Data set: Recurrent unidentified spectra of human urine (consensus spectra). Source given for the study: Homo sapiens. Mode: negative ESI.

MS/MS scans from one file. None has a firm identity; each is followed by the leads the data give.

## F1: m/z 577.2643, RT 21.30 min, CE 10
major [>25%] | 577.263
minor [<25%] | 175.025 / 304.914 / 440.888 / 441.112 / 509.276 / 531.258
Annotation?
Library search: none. Formula candidates: C30H41O11- (70% of fragment height). Losses from the precursor: CH2O2 to 531.258.

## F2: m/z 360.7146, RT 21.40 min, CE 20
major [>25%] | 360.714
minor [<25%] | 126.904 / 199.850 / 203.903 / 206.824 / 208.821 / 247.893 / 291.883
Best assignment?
Reads as inorganic or metal-containing ion. Estimated probability 0.80.

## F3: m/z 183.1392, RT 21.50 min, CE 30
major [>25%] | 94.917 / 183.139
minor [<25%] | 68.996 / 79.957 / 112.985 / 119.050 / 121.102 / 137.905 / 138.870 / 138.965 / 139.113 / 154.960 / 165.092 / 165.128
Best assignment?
Likely formula C11H20O2 ([M-H]-, ion C11H19O2-).

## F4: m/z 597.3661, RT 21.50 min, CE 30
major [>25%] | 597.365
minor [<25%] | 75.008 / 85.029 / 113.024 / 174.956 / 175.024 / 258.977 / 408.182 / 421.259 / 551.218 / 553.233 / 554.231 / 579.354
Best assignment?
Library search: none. No formula scored well. Losses from the precursor: H2O to 579.354. Small ions: 113.024 C5H5O3-, 85.029 C4H5O2-, 75.008 C2H3O3-. Commonly read as 113.024 (hexuronic acid or hexose fragment), though other structures fit.

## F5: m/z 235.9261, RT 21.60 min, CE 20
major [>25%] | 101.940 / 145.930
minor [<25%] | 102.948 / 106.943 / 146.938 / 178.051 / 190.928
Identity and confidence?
Reads as inorganic or metal-containing ion. Estimated probability 0.80.

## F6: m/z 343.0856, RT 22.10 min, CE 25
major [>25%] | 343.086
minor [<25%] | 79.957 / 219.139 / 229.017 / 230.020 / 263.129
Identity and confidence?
Ion formula probably C15H19O7S-. The call may need more than this one scan. Estimated probability 0.65.
Peaks:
  m/z 219.139 C14H19O2- loss of CO5S
  m/z 229.017 C9H9O5S- loss of C6H10O2
  m/z 263.129 C15H19O4- loss of SO3
  m/z 343.086 C15H19O7S- (precursor)

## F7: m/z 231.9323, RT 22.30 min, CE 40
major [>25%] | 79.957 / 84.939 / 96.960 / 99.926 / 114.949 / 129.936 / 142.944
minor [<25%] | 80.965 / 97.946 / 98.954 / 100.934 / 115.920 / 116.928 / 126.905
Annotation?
Reads as inorganic or metal-containing ion. A better scan would help confirm this. Estimated probability 0.78.

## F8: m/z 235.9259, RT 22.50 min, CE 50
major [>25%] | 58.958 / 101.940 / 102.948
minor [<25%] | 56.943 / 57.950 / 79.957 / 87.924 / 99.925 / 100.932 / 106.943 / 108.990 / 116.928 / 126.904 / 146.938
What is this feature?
Reads as inorganic or metal-containing ion. Estimated probability 0.80.

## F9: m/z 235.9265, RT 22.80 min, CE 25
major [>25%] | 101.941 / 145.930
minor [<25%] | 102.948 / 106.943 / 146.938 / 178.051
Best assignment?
Reads as inorganic or metal-containing ion. Estimated probability 0.80.

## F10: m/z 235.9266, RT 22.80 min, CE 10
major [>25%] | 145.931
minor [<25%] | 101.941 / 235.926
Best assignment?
Reads as inorganic or metal-containing ion. A better scan would help confirm this. Estimated probability 0.78.

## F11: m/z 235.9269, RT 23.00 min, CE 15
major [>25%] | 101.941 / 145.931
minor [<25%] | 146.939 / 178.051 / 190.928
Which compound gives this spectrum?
Reads as inorganic or metal-containing ion. A better scan would help confirm this. Estimated probability 0.78.

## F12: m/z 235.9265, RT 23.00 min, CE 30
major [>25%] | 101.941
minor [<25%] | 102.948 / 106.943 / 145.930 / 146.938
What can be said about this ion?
Reads as inorganic or metal-containing ion. Estimated probability 0.80.

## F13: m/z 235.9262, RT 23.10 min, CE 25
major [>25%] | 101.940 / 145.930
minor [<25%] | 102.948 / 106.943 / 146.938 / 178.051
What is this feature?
Reads as inorganic or metal-containing ion. Estimated probability 0.80.

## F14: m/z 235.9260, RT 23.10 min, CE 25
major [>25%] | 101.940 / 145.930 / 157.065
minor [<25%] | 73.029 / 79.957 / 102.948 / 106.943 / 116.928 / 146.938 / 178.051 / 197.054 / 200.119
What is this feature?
Reads as inorganic or metal-containing ion. Estimated probability 0.80.

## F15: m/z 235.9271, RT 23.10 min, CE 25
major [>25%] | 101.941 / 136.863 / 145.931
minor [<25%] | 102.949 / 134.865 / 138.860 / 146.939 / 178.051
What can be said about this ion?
Reads as inorganic or metal-containing ion. Estimated probability 0.80.
